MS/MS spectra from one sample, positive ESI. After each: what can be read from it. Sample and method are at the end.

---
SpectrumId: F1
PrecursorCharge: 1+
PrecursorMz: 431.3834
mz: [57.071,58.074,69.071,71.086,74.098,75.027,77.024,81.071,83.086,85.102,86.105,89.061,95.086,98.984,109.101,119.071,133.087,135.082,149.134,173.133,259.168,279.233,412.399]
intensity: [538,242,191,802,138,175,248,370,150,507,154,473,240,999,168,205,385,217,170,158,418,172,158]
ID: Low-mass fragments fit 173.133 C13H17+, 133.087 C6H13O3+, 119.071 C5H11O3+, 109.101 C8H13+, 95.086 C7H11+, 89.061 C4H9O2+, 85.102 C6H13+, 83.086 C6H11+, 81.071 C6H9+, 77.024 C2H5O3+, 71.086 C5H11+, 69.071 C5H9+. Possible markers: 133.087 (polyethylene glycol unit), 89.061 (polyethylene glycol unit). It comes off at 15.3 min. Collision energy 30.

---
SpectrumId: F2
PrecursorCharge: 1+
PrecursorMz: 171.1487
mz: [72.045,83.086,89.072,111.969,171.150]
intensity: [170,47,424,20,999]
annotation: ["C3H6NO+ (C6H13N lost)","C6H11+ (C3H8N2O lost)","C3H9N2O+ (C6H10 lost)",null,"C9H19N2O+ (precursor)"]
ID: [M+H]+ of C9H18N2O; best candidate, uncertain: 3-Cyclohexyl-1,1-dimethylurea, CN(C)C(=O)NC1CCCCC1. Confidence 0.65. It comes off at 15.3 min. Collision energy 30.
Ranked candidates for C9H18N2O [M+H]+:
3-Cyclohexyl-1,1-dimethylurea, CN(C)C(=O)NC1CCCCC1 (65%)
other (35%)

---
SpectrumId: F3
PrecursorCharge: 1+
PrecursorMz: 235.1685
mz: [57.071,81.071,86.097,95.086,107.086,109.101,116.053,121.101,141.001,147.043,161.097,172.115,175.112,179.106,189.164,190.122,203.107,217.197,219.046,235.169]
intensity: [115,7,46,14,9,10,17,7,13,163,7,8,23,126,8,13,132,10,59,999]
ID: Mass differences fit C4H8 to 179.106. Low-mass fragments fit 109.101 C8H13+, 107.086 C8H11+, 95.086 C7H11+, 86.097 C5H12N+, 57.071 C4H9+. Possible markers: 86.097 (leucine or isoleucine immonium). It comes off at 15.3 min. Collision energy 30.

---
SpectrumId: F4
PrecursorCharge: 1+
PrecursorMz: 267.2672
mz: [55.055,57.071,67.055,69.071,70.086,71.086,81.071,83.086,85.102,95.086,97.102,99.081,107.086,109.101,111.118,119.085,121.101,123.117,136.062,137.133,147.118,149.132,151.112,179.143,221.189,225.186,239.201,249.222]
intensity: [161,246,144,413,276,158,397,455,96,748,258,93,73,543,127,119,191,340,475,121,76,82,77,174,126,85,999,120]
annotation: ["C4H7+","C4H9+","C5H7+","C5H9+",null,"C5H11+","C6H9+","C6H11+","C6H13+","C7H11+","C7H13+","C6H11O+","C8H11+","C8H13+","C8H15+",null,"C9H13+","C9H15+",null,"C10H17+",null,null,null,null,null,null,null,null]
ID: Likely formula C18H34O ([M+H]+, ion C18H35O+). Class: Fatty Acyls. Confidence 0.86. It comes off at 15.3 min. Collision energy 30.

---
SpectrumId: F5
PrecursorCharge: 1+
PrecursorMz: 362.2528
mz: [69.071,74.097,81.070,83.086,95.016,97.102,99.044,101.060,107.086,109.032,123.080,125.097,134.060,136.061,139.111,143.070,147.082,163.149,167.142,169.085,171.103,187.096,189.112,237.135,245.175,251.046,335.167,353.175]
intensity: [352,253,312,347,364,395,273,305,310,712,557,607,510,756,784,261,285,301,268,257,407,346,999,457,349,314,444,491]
annotation: ["C5H9+",null,"C6H9+","C6H11+",null,"C7H13+","C5H7O2+","C5H9O2+","C8H11+",null,"C8H11O+","C8H13O+",null,null,"C9H15O+","C7H11O3+",null,"C12H19+",null,null,"C9H15O3+",null,"C9H17O4+","C10H21O6+","C13H25O4+",null,null,null]
ID: The ion is C18H36NO6+. This scan alone may not settle the call. Confidence 0.93. It comes off at 15.3 min. Collision energy 30.

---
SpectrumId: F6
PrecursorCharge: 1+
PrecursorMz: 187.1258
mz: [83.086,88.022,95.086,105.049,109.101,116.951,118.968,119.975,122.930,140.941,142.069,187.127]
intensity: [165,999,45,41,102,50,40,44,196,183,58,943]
annotation: ["C6H11+","C3H6NS+ (C6H13N lost)","C7H11+ (C2H8N2S lost)","C3H9N2S+ (C6H10 lost)","C8H13+ (CH6N2S lost)",null,null,null,null,null,"C7H12NS+ (C2H7N lost)","C9H19N2S+ (precursor)"]
ID: [M+H]+ of C9H18N2S; best candidate, uncertain: 3-cyclohexyl-1,1-dimethylthiourea, CN(C)C(=S)NC1CCCCC1. Confidence 0.61. It comes off at 15.3 min. Collision energy 30.
Ranked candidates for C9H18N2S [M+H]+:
3-cyclohexyl-1,1-dimethylthiourea, CN(C)C(=S)NC1CCCCC1 (61%)
other (39%)

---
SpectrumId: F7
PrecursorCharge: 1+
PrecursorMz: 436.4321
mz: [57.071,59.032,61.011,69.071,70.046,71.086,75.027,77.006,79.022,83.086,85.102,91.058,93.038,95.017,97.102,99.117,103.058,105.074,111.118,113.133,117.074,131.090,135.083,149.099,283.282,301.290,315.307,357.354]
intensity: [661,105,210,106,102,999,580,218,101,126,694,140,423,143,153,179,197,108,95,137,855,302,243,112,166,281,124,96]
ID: Low-mass fragments fit 113.133 C8H17+, 111.118 C8H15+, 99.117 C7H15+, 97.102 C7H13+, 85.102 C6H13+, 83.086 C6H11+, 71.086 C5H11+, 69.071 C5H9+. It comes off at 15.3 min. Collision energy 30.

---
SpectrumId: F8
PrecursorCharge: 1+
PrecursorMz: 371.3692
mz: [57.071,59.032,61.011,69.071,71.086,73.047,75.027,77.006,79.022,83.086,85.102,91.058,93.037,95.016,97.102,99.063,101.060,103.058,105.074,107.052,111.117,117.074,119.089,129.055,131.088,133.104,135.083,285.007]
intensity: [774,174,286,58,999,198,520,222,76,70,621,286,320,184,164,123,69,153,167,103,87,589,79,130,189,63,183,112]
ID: Low-mass fragments fit 129.055 C6H9O3+, 111.117 C8H15+, 101.060 C5H9O2+, 97.102 C7H13+, 85.102 C6H13+, 83.086 C6H11+, 71.086 C5H11+, 69.071 C5H9+. It comes off at 15.3 min. Collision energy 30.

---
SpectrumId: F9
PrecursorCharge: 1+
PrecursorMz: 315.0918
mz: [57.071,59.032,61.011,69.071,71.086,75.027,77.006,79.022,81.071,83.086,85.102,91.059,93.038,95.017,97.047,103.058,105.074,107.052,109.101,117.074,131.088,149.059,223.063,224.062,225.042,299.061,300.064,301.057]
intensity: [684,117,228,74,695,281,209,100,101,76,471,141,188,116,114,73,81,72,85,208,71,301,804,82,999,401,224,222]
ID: Reads as siloxane background ion. This scan alone may not settle the call. Confidence 0.93. It comes off at 15.4 min. Collision energy 30.

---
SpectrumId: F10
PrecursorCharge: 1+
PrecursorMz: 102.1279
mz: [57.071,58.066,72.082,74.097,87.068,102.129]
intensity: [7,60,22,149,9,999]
annotation: ["C4H9+ (C2H7N lost)","C3H8N+ (C3H8 lost)","C4H10N+ (C2H6 lost)","C4H12N+ (C2H4 lost)",null,"C6H16N+ (precursor)"]
ID: Likely Triethylamine, CCN(CC)CC (C6H15N, [M+H]+). Class: Organonitrogen compounds. Confidence 0.78. It comes off at 15.4 min. Collision energy 30.
Ranked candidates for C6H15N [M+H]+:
Triethylamine, CCN(CC)CC (78%)
other (22%)

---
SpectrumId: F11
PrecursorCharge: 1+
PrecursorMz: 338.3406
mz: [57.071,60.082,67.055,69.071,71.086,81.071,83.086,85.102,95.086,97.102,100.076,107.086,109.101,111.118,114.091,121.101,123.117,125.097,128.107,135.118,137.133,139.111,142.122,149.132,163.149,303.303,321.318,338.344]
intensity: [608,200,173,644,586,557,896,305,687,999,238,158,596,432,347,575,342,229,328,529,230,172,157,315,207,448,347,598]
annotation: ["C4H9+","C3H10N+","C5H7+","C5H9+","C5H11+","C6H9+","C6H11+","C6H13+","C7H11+","C7H13+","C5H10NO+","C8H11+","C8H13+","C8H15+","C6H12NO+","C9H13+","C9H15+","C8H13O+","C7H14NO+","C10H15+","C10H17+","C9H15O+","C8H16NO+","C11H17+","C12H19+",null,null,"C22H44NO+ (precursor)"]
ID: Likely formula C22H43NO ([M+H]+, ion C22H44NO+). Class: Fatty Acyls. Confidence 0.93. It comes off at 15.4 min. Collision energy 30.

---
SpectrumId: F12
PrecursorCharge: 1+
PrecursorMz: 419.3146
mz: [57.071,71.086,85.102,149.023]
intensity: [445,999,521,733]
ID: Low-mass fragments fit 85.102 C6H13+, 71.086 C5H11+. It comes off at 15.4 min. Collision energy 30.

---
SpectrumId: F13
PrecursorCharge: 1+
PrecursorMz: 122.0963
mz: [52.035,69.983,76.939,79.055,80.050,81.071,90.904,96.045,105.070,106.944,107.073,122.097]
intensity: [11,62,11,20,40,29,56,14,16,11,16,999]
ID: The ion is C8H12N+. This scan alone may not settle the call. It comes off at 15.4 min. Collision energy 30.

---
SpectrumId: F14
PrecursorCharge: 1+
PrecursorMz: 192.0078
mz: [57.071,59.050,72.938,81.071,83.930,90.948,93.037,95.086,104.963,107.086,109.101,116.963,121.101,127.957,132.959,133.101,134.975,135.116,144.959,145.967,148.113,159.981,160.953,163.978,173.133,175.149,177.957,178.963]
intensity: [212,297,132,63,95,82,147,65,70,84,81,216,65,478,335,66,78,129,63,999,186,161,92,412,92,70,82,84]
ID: Reads as inorganic or metal-containing ion. Confidence 0.80. It comes off at 15.4 min. Collision energy 30.

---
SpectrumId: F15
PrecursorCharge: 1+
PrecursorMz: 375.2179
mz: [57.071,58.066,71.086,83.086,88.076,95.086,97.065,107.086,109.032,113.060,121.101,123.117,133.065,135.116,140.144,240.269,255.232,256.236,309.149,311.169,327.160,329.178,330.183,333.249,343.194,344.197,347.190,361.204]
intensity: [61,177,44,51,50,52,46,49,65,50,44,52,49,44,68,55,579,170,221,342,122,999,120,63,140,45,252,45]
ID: Mass differences fit CH4O to 343.194, C2H6O to 329.178. Low-mass fragments fit 140.144 C9H18N+, 95.086 C7H11+, 83.086 C6H11+, 58.066 C3H8N+, 57.071 C4H9+. It comes off at 15.4 min. Collision energy 30.

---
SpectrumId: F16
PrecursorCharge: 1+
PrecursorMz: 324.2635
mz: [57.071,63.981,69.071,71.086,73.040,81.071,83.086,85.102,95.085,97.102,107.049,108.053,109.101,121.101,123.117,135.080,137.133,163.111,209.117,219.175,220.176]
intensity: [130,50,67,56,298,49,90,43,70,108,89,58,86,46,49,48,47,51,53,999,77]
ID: Low-mass fragments fit 109.101 C8H13+, 107.049 C7H7O+, 97.102 C7H13+, 95.085 C7H11+, 83.086 C6H11+, 73.040 C2H5N2O+, 71.086 C5H11+, 69.071 C5H9+, 57.071 C4H9+. Ranked ion formulas (unconfirmed): C18H34N3O2+, score 0.48. It comes off at 15.4 min. Collision energy 30.

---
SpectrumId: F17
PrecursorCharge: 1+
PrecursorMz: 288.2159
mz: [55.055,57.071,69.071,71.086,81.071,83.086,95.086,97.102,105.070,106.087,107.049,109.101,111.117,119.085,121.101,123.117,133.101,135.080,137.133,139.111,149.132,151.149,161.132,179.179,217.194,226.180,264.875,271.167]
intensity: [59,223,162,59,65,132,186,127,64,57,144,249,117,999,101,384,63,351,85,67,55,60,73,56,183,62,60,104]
annotation: ["C4H7+","C4H9+","C5H9+","C5H11+","C6H9+","C6H11+","C7H11+","C7H13+","C8H9+",null,"C7H7O+","C8H13+","C8H15+","C9H11+","C9H13+","C9H15+","C10H13+","C9H11O+","C10H17+","C9H15O+","C11H17+","C11H19+",null,null,null,null,null,null]
ID: Likely formula C15H26O4 ([M+NH4]+, ion C15H30NO4+). Confidence 0.73. It comes off at 15.4 min. Collision energy 30.

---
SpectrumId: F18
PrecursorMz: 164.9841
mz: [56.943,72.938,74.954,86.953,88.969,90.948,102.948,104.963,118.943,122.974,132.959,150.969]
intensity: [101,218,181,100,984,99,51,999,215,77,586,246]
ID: Reads as inorganic or metal-containing ion. Confidence 0.80. It comes off at 15.4 min. Collision energy 30.

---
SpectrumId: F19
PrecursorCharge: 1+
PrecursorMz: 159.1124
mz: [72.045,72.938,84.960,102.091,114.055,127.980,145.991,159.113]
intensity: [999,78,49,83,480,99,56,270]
annotation: ["C3H6NO+ (C4H9NO lost)",null,null,"C5H12NO+ (C2H3NO lost)","C5H8NO2+ (C2H7N lost)",null,null,"C7H15N2O2+ (precursor)"]
ID: [M+H]+ of C7H14N2O2; best candidate, uncertain: N,N-dimethylmorpholine-4-carboxamide, CN(C)C(=O)N1CCOCC1. Confidence 0.55. It comes off at 15.4 min. Collision energy 30.
Ranked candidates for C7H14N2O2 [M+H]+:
N,N-dimethylmorpholine-4-carboxamide, CN(C)C(=O)N1CCOCC1 (55%)
other (45%)

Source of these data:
Organism: Homo sapiens
Mass spectrometer: Agilent 6545 QTOF
Strain: MDA-MB-231
Material: breast cancer cells
Genotype: KDM2B knockdown (shKDM2B)
Extract: 80% methanol
Sample: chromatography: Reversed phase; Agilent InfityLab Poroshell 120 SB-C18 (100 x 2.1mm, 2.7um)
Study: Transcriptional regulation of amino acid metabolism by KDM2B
